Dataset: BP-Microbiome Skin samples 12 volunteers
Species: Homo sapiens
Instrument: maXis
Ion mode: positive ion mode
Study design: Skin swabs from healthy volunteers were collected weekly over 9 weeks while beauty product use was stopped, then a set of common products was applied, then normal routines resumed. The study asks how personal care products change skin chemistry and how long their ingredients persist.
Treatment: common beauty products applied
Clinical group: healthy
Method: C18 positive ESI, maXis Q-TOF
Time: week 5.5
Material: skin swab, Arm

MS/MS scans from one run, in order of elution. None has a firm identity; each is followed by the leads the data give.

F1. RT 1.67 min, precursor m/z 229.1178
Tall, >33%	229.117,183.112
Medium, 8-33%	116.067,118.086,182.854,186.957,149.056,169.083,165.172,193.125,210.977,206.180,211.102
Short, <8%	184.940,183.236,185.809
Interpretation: Ion formula probably C10H17N2O4+.

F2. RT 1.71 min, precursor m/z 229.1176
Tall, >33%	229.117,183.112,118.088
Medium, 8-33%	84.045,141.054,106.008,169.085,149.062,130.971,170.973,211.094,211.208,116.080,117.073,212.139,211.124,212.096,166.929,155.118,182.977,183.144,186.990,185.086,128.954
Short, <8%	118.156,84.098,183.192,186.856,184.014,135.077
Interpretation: Ion formula probably C10H17N2O4+.

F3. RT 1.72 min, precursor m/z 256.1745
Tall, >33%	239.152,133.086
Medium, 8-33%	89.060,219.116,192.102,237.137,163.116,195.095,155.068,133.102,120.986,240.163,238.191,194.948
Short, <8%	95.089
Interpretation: The ion is C10H26NO6+. This scan alone may not settle the call.

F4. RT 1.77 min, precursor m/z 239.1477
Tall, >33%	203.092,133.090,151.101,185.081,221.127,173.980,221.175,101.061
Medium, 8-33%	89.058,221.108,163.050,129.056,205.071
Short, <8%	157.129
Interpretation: The ion is C10H23O6+. This scan alone may not settle the call. Much of the strong signal is not assigned to this ion.

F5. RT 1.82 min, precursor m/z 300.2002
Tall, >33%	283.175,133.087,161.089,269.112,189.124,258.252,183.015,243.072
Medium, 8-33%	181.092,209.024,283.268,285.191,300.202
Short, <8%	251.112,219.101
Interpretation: Ion formula probably C12H30NO7+. This scan alone may not settle the call.

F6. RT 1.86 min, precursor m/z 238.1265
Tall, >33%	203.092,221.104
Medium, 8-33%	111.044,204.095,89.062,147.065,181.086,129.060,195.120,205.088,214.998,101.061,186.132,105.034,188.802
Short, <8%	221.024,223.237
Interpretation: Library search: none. No confident formula. Mass differences fit HNCO to 195.120.

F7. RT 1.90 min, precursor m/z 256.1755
Tall, >33%	239.150 [C10H23O6+ (NH3 lost)]
Medium, 8-33%	151.093,195.137,240.148,89.060 [C4H9O2+],121.073,134.083,133.090,173.106
Short, <8%	194.099,233.970,238.962,203.154,155.975,159.092,107.069 [C4H11O3+],214.162,120.901,219.116,219.201,239.251
Interpretation: [M+NH4]+ of C10H22O6, probably pentaethylene glycol, OCCOCCOCCOCCOCCO. This scan alone may not settle the call.
Candidates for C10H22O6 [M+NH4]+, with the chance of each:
  pentaethylene glycol, OCCOCCOCCOCCOCCO 0.82
  other 0.18

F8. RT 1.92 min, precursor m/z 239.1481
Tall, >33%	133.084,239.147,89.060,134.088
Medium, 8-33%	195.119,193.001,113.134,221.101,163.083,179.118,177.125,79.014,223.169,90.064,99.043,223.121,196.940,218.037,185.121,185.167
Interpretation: The ion is C10H23O6+. This scan alone may not settle the call. Much of the strong signal is not assigned to this ion.

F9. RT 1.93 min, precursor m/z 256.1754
Tall, >33%	239.149 [C10H23O6+ (NH3 lost)],133.084
Medium, 8-33%	89.058,177.112 [C8H17O4+ (C2H9NO2 lost)],239.192,240.153,239.072,221.136 [C10H21O5+ (H2O + NH3 lost)],210.138,111.061
Short, <8%	241.161,151.096 [C6H15O4+],197.191,213.941,219.116,241.102,195.128,242.255
Interpretation: [M+NH4]+ of C10H22O6, probably pentaethylene glycol, OCCOCCOCCOCCOCCO. This scan alone may not settle the call.
Candidates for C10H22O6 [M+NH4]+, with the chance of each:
  pentaethylene glycol, OCCOCCOCCOCCOCCO 0.82
  other 0.18

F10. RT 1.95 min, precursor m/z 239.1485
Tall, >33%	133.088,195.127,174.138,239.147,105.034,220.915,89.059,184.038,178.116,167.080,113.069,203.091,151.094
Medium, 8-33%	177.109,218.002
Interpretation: The ion is C10H23O6+. This scan alone may not settle the call. Much of the strong signal is not assigned to this ion.

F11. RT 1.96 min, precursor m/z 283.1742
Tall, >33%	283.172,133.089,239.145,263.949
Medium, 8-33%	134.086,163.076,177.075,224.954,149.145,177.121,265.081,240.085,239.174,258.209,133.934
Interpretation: The ion is C12H27O7+. This scan alone may not settle the call. Much of the strong signal is not assigned to this ion.

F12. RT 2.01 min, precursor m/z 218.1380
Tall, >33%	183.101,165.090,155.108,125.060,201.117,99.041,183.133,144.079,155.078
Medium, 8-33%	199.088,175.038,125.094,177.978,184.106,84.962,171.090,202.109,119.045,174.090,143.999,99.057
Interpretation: Ion formula probably C10H20NO4+.

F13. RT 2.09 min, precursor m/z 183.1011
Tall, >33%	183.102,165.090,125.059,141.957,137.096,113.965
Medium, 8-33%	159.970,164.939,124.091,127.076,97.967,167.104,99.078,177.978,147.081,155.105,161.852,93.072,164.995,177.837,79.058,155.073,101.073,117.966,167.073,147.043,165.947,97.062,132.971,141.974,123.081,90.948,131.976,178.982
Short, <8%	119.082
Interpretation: The ion is C10H15O3+. Much of the strong signal is not assigned to this ion.

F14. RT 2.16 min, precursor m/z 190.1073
Tall, >33%	144.101 [C7H14NO2+ (CH2O2 lost)]
Medium, 8-33%	172.097 [C8H14NO3+ (H2O lost)],190.107,145.105,144.150
Short, <8%	150.023,111.082,156.075,188.103,118.085 [C5H12NO2+ (C3H4O2 lost)],180.037,84.963,145.914,143.992,172.163,173.079 [C8H13O4+ (NH3 lost)],173.098,138.982,167.976,120.047,144.167
Interpretation: The ion is C8H16NO4+. Class: Carboxylic acids and derivatives. This scan alone may not settle the call.

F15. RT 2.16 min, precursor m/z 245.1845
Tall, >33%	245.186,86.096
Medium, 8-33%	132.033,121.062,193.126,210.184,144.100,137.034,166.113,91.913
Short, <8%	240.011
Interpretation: The ion is C12H25N2O3+. This scan alone may not settle the call.

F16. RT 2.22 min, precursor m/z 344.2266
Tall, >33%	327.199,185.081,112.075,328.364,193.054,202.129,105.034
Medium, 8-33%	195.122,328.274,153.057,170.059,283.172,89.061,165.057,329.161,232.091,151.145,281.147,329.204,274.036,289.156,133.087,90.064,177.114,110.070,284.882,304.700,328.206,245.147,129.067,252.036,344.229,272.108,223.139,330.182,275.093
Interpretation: The ion is C14H34NO8+. This scan alone may not settle the call.
